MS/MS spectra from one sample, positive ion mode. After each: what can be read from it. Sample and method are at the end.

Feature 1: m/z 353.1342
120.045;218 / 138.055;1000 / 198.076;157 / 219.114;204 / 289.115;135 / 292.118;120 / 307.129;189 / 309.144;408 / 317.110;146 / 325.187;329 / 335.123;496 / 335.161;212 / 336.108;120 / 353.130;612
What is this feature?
Composition C16H21N2O7+; not identified further. Elutes at 2.6 min.

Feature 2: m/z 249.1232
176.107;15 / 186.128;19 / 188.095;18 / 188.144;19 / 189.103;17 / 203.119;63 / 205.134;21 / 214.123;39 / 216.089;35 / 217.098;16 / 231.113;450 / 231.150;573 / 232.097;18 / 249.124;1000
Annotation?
Composition C13H17N2O3+; not identified further. Elutes at 2.4 min.

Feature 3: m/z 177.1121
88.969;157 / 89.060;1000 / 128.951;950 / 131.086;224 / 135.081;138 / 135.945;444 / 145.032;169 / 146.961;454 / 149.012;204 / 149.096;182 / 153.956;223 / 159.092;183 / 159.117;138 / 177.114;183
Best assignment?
Possibly a dimer of the ion at 89.060. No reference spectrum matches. No formula scored well. Low-mass fragments fit 89.060 C4H9O2+. Often a marker: 89.060 (polyethylene glycol unit); isomers are possible. Elutes at 2.4 min.

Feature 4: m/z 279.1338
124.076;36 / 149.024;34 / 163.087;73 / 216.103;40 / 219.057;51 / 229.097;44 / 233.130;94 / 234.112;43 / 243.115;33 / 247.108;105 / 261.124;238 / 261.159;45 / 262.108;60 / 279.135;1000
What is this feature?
Best ion formula, uncertain: C14H19N2O4+. Elutes at 2.5 min.
Peaks:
  m/z 124.076 C7H10NO+
  m/z 149.024 C8H5O3+
  m/z 163.087 C9H11N2O+
  m/z 216.103 C13H14NO2+
  m/z 229.097 C13H13N2O2+
  m/z 233.130 C13H17N2O2+
  m/z 247.108 C13H15N2O3+
  m/z 261.124 C14H17N2O3+
  m/z 262.108 C14H16NO4+
  m/z 279.135 precursor

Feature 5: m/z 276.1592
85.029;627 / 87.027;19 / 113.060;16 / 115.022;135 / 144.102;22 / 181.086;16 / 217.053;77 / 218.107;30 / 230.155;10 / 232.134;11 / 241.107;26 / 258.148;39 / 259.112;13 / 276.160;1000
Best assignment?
Best ion formula, uncertain: C16H22NO3+. Elutes at 2.4 min.
Peaks:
  m/z 85.029 C4H5O2+
  m/z 276.160 precursor

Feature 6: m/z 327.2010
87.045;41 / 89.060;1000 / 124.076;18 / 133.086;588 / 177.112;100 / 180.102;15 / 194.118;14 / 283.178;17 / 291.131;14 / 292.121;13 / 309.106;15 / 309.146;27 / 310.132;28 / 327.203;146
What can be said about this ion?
Tentatively heptaethylene glycol, OCCOCCOCCOCCOCCOCCOCCO or a related isomer (C14H30O8, [M+H]+). Elutes at 2.7 min.
Chance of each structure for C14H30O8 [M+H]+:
  0.14 heptaethylene glycol, OCCOCCOCCOCCOCCOCCOCCO
  0.86 other
Peaks:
  m/z 87.045 C4H7O2+
  m/z 89.060 C4H9O2+
  m/z 177.112 C8H17O4+
  m/z 327.203 precursor

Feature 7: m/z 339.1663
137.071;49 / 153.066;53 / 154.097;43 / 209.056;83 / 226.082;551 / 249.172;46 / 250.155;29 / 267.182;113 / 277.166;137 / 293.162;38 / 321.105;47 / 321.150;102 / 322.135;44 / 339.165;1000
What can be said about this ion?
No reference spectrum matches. Tentative formulas, best first: C15H23N4O5+ (score 0.35, explains 54%). Elutes at 2.4 min.

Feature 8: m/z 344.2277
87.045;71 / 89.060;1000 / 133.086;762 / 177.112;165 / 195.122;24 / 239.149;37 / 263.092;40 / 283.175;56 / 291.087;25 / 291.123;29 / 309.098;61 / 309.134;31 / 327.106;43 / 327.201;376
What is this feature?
Likely heptaethylene glycol, OCCOCCOCCOCCOCCOCCOCCO or a close isomer (C14H30O8, [M+NH4]+). Elutes at 2.4 min.
Chance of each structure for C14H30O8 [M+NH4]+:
  0.11 heptaethylene glycol, OCCOCCOCCOCCOCCOCCOCCO
  0.89 other
Peaks:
  m/z 87.045 C4H7O2+
  m/z 89.060 C4H9O2+
  m/z 177.112 C8H17O4+
  m/z 283.175 C12H27O7+
  m/z 327.201 C14H31O8+

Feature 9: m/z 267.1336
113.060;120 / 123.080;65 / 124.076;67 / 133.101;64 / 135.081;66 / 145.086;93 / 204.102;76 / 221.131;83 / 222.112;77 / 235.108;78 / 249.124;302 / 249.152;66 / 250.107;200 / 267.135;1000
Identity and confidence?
Best ion formula, uncertain: C13H19N2O4+. Elutes at 2.7 min.
Peaks:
  m/z 113.060 C6H9O2+
  m/z 124.076 C7H10NO+
  m/z 204.102 C12H14NO2+
  m/z 222.112 C12H16NO3+
  m/z 235.108 C12H15N2O3+
  m/z 249.124 C13H17N2O3+
  m/z 267.135 precursor

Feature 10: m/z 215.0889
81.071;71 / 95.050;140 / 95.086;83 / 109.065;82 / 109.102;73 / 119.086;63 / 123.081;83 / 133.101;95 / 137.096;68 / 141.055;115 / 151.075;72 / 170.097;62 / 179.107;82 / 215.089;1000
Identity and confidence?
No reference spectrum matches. No formula scored well. Low-mass fragments fit 141.055 C7H9O3+. Elutes at 2.3 min.

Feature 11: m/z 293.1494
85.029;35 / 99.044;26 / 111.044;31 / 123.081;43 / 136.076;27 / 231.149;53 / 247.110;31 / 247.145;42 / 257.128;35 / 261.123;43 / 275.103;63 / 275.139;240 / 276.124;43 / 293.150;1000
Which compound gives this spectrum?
Composition C15H21N2O4+; not identified further. Elutes at 2.5 min.

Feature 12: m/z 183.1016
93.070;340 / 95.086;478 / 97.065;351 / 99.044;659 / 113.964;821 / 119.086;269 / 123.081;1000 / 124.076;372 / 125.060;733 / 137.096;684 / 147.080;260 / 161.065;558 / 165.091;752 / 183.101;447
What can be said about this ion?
Ion C10H15O3+, likely [M+H]+ of C10H14O3; structure open. Elutes at 3.1 min.
Peaks:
  m/z 93.070 C7H9+
  m/z 95.086 C7H11+
  m/z 97.065 C6H9O+
  m/z 99.044 C5H7O2+
  m/z 119.086 C9H11+
  m/z 125.060 C7H9O2+
  m/z 137.096 C9H13O+
  m/z 147.080 C10H11O+
  m/z 165.091 C10H13O2+
  m/z 183.101 precursor

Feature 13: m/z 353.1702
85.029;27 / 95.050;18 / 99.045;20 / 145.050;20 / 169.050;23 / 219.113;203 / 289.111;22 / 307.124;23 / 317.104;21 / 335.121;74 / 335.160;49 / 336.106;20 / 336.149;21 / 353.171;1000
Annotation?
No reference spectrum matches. No formula scored well. Low-mass fragments fit 145.050 C6H9O4+, 99.045 C5H7O2+, 95.050 C6H7O+, 85.029 C4H5O2+. Elutes at 3.1 min.

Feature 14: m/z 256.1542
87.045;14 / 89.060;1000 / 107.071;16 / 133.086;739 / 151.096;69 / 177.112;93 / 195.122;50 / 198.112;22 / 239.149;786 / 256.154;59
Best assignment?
Best ion formula, uncertain: C13H22NO4+. The call may need more than this one scan. Elutes at 2.3 min.
Peaks:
  m/z 89.060 C4H9O2+
  m/z 151.096 C6H15O4+
  m/z 177.112 C8H17O4+
  m/z 256.154 precursor

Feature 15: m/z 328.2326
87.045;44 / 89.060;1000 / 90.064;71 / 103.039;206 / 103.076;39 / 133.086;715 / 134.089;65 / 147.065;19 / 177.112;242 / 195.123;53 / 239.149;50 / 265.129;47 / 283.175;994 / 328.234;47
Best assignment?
[M+NH4]+ of C14H30O7; best candidate, uncertain: CCOCCOCCOCCOCCOCCOCCO. Likely class: Organooxygen compounds. Elutes at 2.9 min.
Chance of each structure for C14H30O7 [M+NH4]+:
  0.62 CCOCCOCCOCCOCCOCCOCCO
  0.38 other
Peaks:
  m/z 87.045 C4H7O2+
  m/z 89.060 C4H9O2+
  m/z 103.039 C4H7O3+
  m/z 177.112 C8H17O4+
  m/z 195.123 C8H19O5+
  m/z 239.149 C10H23O6+
  m/z 328.234 precursor

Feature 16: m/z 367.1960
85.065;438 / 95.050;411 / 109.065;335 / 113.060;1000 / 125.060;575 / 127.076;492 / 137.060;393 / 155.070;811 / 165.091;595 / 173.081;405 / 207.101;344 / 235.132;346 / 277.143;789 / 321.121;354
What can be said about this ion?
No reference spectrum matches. No formula scored well. Low-mass fragments fit 155.070 C8H11O3+, 127.076 C7H11O2+, 125.060 C7H9O2+, 113.060 C6H9O2+, 109.065 C7H9O+, 95.050 C6H7O+, 85.065 C5H9O+. Elutes at 2.6 min.

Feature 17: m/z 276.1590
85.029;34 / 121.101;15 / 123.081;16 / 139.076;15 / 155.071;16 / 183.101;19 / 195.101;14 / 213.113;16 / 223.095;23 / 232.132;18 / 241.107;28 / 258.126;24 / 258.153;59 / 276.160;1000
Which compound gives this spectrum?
Ion C16H22NO3+, likely [M+H]+ of C16H21NO3; structure open. Elutes at 2.9 min.
Chance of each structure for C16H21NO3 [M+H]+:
  0.29 Annotine, CC12CC34C5CCCN3CC=CC4(O)C1CC5OC2=O
  0.71 other
Peaks:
  m/z 85.029 C4H5O2+
  m/z 139.076 C8H11O2+
  m/z 155.071 C8H11O3+
  m/z 183.101 C10H15O3+
  m/z 258.126 C16H18O3+•
  m/z 276.160 precursor

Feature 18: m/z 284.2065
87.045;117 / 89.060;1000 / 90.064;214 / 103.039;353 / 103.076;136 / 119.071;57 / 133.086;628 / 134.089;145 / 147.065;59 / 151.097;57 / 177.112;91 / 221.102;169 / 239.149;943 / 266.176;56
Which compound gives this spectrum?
Ion C12H30NO6+, likely [M+NH4]+ of C12H26O6; structure open. Elutes at 2.5 min.
Peaks:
  m/z 87.045 C4H7O2+
  m/z 89.060 C4H9O2+
  m/z 103.039 C4H7O3+
  m/z 103.076 C5H11O2+
  m/z 119.071 C5H11O3+
  m/z 147.065 C6H11O4+
  m/z 151.097 C6H15O4+
  m/z 239.149 C10H23O6+

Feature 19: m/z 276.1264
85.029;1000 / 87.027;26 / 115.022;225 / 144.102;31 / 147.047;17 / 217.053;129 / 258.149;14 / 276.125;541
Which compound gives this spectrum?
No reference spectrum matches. Tentative formulas, best first: C12H22NO4S+ (score 0.89, explains 90%). Top candidate: [M+H]+ of C12H21NO4S. Assuming C12H22NO4S+: assigned ions: 217.053 C9H13O4S+, 115.022 C5H7OS+, 85.029 C4H5O2+. Losses from the precursor: C3H9N to 217.053. Elutes at 2.3 min.

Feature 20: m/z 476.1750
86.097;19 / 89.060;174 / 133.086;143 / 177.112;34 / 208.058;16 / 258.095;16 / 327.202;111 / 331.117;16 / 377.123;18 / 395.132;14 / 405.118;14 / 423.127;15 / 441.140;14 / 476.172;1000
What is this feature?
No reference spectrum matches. No formula scored well. Low-mass fragments fit 89.060 C4H9O2+, 86.097 C5H12N+. Often a marker: 89.060 (polyethylene glycol unit); isomers are possible. Elutes at 2.8 min.

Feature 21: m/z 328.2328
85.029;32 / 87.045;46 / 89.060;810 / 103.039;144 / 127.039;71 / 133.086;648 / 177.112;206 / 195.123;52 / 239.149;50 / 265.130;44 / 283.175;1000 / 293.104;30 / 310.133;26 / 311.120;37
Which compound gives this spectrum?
[M+NH4]+ of C14H30O7; best candidate, uncertain: CCOCCOCCOCCOCCOCCOCCO. Likely class: Organooxygen compounds. Elutes at 2.4 min.
Chance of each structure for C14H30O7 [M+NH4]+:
  0.61 CCOCCOCCOCCOCCOCCOCCO
  0.39 other
Peaks:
  m/z 87.045 C4H7O2+
  m/z 89.060 C4H9O2+
  m/z 103.039 C4H7O3+
  m/z 127.039 C6H7O3+
  m/z 177.112 C8H17O4+
  m/z 195.123 C8H19O5+
  m/z 239.149 C10H23O6+
  m/z 283.175 C12H27O7+

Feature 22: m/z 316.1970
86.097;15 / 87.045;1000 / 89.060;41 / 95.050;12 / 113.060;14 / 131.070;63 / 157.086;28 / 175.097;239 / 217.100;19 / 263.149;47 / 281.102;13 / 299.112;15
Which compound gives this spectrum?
Best ion formula, uncertain: C12H30NO8+. Elutes at 2.6 min.
Peaks:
  m/z 87.045 C4H7O2+
  m/z 89.060 C4H9O2+
  m/z 131.070 C6H11O3+
  m/z 263.149 C12H23O6+

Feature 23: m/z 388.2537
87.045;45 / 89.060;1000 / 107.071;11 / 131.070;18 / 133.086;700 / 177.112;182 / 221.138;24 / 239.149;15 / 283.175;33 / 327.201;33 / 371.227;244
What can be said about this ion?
[M+NH4]+ of C16H34O9; best candidate, uncertain: Octaethylene glycol, OCCOCCOCCOCCOCCOCCOCCOCCO. Likely class: Organooxygen compounds. Elutes at 3.1 min.
Chance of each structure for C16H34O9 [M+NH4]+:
  0.56 Octaethylene glycol, OCCOCCOCCOCCOCCOCCOCCOCCO
  0.44 other
Peaks:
  m/z 87.045 C4H7O2+
  m/z 89.060 C4H9O2+
  m/z 177.112 C8H17O4+

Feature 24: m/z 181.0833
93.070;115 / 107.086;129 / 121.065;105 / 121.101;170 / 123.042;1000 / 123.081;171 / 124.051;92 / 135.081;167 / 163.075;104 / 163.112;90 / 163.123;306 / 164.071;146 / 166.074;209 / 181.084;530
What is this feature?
Best ion formula, uncertain: C8H14NaO3+. The call may need more than this one scan. Elutes at 2.3 min.
Peaks:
  m/z 93.070 C7H9+
  m/z 107.086 C8H11+
  m/z 121.065 C8H9O+
  m/z 123.042 C5H8NaO2+
  m/z 181.084 precursor

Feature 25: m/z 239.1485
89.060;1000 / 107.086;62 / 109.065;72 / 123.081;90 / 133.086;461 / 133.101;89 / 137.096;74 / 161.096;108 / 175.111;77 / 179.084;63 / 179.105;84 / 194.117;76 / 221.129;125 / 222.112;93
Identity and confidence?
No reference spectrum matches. Tentative formulas, best first: C10H23O6+ (score 0.52, explains 56%). Top candidate: [M+H]+ of C10H22O6. Assuming C10H23O6+: fragments: 137.096 C9H13O+, 109.065 C7H9O+, 107.086 C8H11+, 89.060 C4H9O2+. Elutes at 2.8 min.

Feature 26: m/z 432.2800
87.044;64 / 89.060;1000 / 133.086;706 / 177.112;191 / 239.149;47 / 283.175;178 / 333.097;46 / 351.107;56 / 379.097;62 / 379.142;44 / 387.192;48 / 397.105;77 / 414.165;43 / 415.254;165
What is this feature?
[M+NH4]+ of C18H38O10; best candidate, uncertain: Nonaethylene glycol, OCCOCCOCCOCCOCCOCCOCCOCCOCCO. Elutes at 3.1 min.
Chance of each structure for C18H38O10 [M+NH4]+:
  0.54 Nonaethylene glycol, OCCOCCOCCOCCOCCOCCOCCOCCOCCO
  0.46 other
Peaks:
  m/z 87.044 C4H7O2+
  m/z 89.060 C4H9O2+
  m/z 177.112 C8H17O4+

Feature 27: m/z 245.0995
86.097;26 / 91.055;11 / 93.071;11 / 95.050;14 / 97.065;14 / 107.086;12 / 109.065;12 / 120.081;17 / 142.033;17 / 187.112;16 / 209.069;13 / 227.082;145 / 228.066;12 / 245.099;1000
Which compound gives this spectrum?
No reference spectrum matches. No formula scored well. Low-mass fragments fit 120.081 C8H10N+, 109.065 C7H9O+, 107.086 C8H11+, 95.050 C6H7O+, 93.071 C7H9+, 91.055 C7H7+. Elutes at 2.6 min.

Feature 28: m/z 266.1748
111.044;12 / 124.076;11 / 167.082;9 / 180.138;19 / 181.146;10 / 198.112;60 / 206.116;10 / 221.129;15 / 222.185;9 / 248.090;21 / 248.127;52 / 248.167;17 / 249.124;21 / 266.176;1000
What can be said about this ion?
Composition C15H24NO3+; not identified further. This scan alone may not settle the call. Elutes at 2.4 min.

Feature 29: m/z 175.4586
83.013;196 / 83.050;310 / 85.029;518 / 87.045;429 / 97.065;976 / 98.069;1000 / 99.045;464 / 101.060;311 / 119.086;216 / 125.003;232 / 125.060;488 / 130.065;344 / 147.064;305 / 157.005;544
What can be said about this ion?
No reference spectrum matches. No formula scored well. Elutes at 2.8 min.

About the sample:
Source given for the study: environmental samples
MS platform: Q Exactive
Material: seawater dissolved organic matter
Extract: PPL solid-phase extraction
Project: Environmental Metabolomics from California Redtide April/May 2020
